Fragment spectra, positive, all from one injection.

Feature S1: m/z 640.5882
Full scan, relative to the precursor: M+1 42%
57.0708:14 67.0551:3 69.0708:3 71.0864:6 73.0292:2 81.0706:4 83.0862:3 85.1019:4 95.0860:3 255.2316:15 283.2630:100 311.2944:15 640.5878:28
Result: Composition C39H78NO5+; not identified further. Eluted at 403 s. CE 40.

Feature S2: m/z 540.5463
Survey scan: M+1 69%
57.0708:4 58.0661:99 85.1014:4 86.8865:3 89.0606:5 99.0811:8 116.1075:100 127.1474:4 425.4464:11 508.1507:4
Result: Small ions: 99.0811 C6H11O+, 89.0606 C4H9O2+, 58.0661 C3H8N+. Tentative formulas, best first: C33H70N3O2+ 0.22. Eluted at 352 s. CE 40.

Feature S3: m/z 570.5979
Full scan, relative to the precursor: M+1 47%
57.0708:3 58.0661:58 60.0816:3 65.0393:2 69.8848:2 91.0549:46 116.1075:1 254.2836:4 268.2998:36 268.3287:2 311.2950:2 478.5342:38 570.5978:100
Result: Small ions: 91.0549 C7H7+, 58.0661 C3H8N+. Eluted at 414 s. CE 40.

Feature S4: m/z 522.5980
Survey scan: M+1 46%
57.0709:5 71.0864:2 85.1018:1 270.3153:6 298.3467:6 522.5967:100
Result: Ion formula probably C36H76N+. The call may need more than this one scan. Eluted at 477 s. CE 40.

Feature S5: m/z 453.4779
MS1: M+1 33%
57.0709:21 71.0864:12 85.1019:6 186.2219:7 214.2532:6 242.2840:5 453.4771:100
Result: Tentative formulas, best first: C29H61N2O+ 0.80. If right, neutral C29H60N2O, [M+H]+. Under C29H61N2O+: assigned ions: 214.2532 C14H32N+, 186.2219 C12H28N+, 85.1019 C6H13+, 71.0864 C5H11+, 57.0709 C4H9+. Eluted at 465 s. CE 40.

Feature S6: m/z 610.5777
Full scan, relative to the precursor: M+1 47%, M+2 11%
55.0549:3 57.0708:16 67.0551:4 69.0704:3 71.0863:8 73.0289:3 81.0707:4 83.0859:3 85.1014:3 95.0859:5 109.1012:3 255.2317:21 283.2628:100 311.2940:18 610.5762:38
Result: Composition C38H76NO4+; not identified further. Eluted at 401 s. CE 40.

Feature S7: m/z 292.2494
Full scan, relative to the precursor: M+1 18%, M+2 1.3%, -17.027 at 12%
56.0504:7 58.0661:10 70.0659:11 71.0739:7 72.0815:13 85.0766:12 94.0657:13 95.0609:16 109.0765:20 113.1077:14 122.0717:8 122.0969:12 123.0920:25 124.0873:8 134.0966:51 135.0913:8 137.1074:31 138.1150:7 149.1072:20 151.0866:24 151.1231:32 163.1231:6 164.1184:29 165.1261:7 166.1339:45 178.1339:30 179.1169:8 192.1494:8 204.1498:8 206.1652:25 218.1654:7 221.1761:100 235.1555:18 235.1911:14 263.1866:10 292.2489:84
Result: Small ions: 166.1339 C9H16N3+, 164.1184 C9H14N3+, 163.1231 C10H15N2+, 151.1231 C9H15N2+, 137.1074 C8H13N2+, 124.0873 C6H10N3+, 123.0920 C7H11N2+, 122.0717 C6H8N3+, 113.1077 C6H13N2+, 109.0765 C6H9N2+, 95.0609 C5H7N2+, 85.0766 C4H9N2+, 72.0815 C4H10N+, 70.0659 C4H8N+, 58.0661 C3H8N+, 56.0504 C3H6N+. Tentative formulas, best first: C16H30N5+ 0.20. Eluted at 373 s. CE 40.

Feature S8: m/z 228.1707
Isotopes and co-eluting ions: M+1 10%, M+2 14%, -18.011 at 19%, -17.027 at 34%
58.0661:22[C3H8N+] 59.0501:2[C3H7O+] 59.0614:2[C2H7N2+] 70.0660:2[C4H8N+] 71.0501:1[C4H7O+] 72.0815:2[C4H10N+] 74.0609:9[C3H8NO+] 83.0497:2[C5H7O+] 84.0814:6[C5H10N+] 85.0767:3[C4H9N2+] 96.0447:1[C5H6NO+] 98.0607:1[C5H8NO+] 98.0971:2[C6H12N+] 99.0809:1[C6H11O+] 109.0765:1[C6H9N2+] 112.0761:5[C6H10NO+] 113.0713:4[C5H9N2O+] 116.0709:1[C5H10NO2+] 124.0758:2[C7H10NO+] 125.0712:5[C6H9N2O+] 127.0867:1[C6H11N2O+] 128.1073:2[C7H14NO+] 140.1069:1[C8H14NO+ (loss of C3H8N2O)] 153.1024:2[C8H13N2O+ (loss of C3H9NO)] 154.1227:2[C9H16NO+ (loss of C2H6N2O)] 155.1179:6[C8H15N2O+ (loss of C3H7NO)] 158.1175:2[C8H16NO2+ (loss of C3H6N2)] 167.1176:3 168.1127:9 168.1370:4 169.1335:1[C9H17N2O+ (loss of C2H5NO)] 198.1601:5[C10H20N3O+ (loss of CH2O)] 199.1446:1[C10H19N2O2+ (loss of CH3N)] 210.1614:1[C11H20N3O+ (loss of H2O)] 213.1255:1 228.1707:100[C11H22N3O2+ precursor]
Result: Ion formula probably C11H22N3O2+. This ion alone may not settle the call. Eluted at 373 s. CE 40.

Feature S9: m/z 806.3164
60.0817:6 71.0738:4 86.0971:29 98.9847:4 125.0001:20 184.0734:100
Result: Small ions: 86.0971 C5H12N+, 60.0817 C3H10N+. The spectrum may be mixed. Eluted at 352 s. CE 40.

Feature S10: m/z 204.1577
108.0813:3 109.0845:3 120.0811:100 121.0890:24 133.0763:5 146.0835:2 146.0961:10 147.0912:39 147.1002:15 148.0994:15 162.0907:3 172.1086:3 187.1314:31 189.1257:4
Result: Composition C13H19N2+; not identified further. The selected precursor is its M+1 isotope peak. The spectrum may be mixed. Eluted at 462 s. CE 40.

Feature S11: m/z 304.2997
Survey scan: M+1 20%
56.0504:5[C3H6N+] 58.0661:32[C3H8N+] 70.0659:8[C4H8N+] 72.0816:4[C4H10N+] 84.0814:6[C5H10N+] 86.0971:5[C5H12N+] 91.0548:80[C7H7+] 94.0656:3 108.0815:3 113.1080:3 120.0813:4[C8H10N+] 122.0969:5 132.0813:3 134.0964:11 135.0919:2 136.1124:4[C9H14N+] 146.0969:4 148.1121:2 149.1075:21 161.1075:3 162.1279:5[C11H16N+] 163.1229:38 175.1231:4 177.1389:5 178.1349:3 191.1548:3 192.1498:4 204.1501:4 206.1660:3 212.2373:21[C14H30N+ (loss of C7H8)] 220.1809:6 232.1805:2 235.1809:2 247.1908:4 261.2079:2 304.3002:100[C21H38N+ precursor]
Result: [M]+ of C21H38N; a weak lead is Benzododecinium, CCCCCCCCCCCC[N+](C)(C)Cc1ccccc1 or something close to it. Likely class: Benzene and substituted derivatives. Eluted at 395 s. CE 40.
Ranked candidates for C21H38N [M]+: Benzododecinium, CCCCCCCCCCCC[N+](C)(C)Cc1ccccc1: 0.58; not listed: 0.42

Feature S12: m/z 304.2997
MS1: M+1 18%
56.0505:3 58.0661:35[C3H8N+] 70.0659:6[C4H8N+] 72.0817:3 82.0660:2 84.0814:4 86.0972:4[C5H12N+] 91.0549:100[C7H7+] 108.0810:2 113.1079:2 120.0812:2 122.0970:5 132.0811:3 134.0963:7 136.1125:4 146.0963:2 149.1076:16 162.1282:5[C11H16N+] 163.1231:30 177.1391:3 189.1394:2 191.1544:2 204.1499:2 212.2376:24[C14H30N+ (loss of C7H8)] 220.1801:7 247.1920:3 304.3002:88[C21H38N+ precursor]
Result: [M]+ of C21H38N; probably Benzododecinium, CCCCCCCCCCCC[N+](C)(C)Cc1ccccc1 or a near isomer. Likely class: Benzene and substituted derivatives. Eluted at 466 s. CE 40.
Ranked candidates for C21H38N [M]+: Benzododecinium, CCCCCCCCCCCC[N+](C)(C)Cc1ccccc1: 0.89; not listed: 0.11

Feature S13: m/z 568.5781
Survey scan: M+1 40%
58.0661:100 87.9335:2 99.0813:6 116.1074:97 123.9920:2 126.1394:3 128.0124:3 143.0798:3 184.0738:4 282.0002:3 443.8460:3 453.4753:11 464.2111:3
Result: Small ions: 99.0813 C6H11O+, 58.0661 C3H8N+. Tentative formulas, best first: C35H74N3O2+ 0.31. Eluted at 470 s. CE 40.

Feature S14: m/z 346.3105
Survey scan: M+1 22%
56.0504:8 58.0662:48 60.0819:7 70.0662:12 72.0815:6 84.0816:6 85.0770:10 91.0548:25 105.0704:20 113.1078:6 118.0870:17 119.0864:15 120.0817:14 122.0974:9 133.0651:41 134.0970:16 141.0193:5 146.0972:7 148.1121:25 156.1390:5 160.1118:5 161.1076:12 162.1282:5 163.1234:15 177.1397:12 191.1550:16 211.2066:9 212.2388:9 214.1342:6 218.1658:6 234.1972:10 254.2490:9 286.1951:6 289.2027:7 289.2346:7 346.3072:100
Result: Tentative formulas, best first: C23H40NO+ 0.80. If right, neutral C23H39NO, [M+H]+. Under C23H40NO+: main product ions: 254.2490 C16H32NO+, 212.2388 C14H30N+, 211.2066 C14H27O+, 162.1282 C11H16N+, 156.1390 C9H18NO+, 148.1121 C10H14N+, 146.0972 C10H12N+, 133.0651 C9H9O+, 120.0817 C8H10N+, 119.0864 C9H11+, 105.0704 C8H9+, 91.0548 C7H7+, 84.0816 C5H10N+, 72.0815 C4H10N+, 70.0662 C4H8N+, 60.0819 C3H10N+, 58.0662 C3H8N+, 56.0504 C3H6N+. Eluted at 450 s. CE 40.

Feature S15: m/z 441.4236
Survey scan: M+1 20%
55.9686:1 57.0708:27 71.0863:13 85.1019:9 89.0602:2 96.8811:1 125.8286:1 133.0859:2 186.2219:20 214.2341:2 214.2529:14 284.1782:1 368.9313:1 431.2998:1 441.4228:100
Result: Small ions: 89.0602 C4H9O2+, 85.1019 C6H13+, 71.0863 C5H11+, 57.0708 C4H9+. Eluted at 376 s. CE 40.

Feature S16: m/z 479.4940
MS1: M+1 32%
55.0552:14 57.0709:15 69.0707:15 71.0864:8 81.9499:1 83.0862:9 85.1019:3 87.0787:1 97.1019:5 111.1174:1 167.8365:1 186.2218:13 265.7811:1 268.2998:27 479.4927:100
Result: Small ions: 97.1019 C7H13+, 85.1019 C6H13+, 83.0862 C6H11+, 71.0864 C5H11+, 69.0707 C5H9+, 57.0709 C4H9+, 55.0552 C4H7+. Eluted at 481 s. CE 40.

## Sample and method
Source: Mus musculus
Instrument: Thermo Q Exactive Plus Orbitrap
This injection: method: positive ion mode, reversed phase C18; genotype: Fgf21 floxed control (wild type); time: 8 weeks post-surgery; treatment: sham surgery (control); material: heart; chromatography: Reversed phase; ACQUITY UPLC CSH C18 (100 x 2.1mm,1.7um)
Data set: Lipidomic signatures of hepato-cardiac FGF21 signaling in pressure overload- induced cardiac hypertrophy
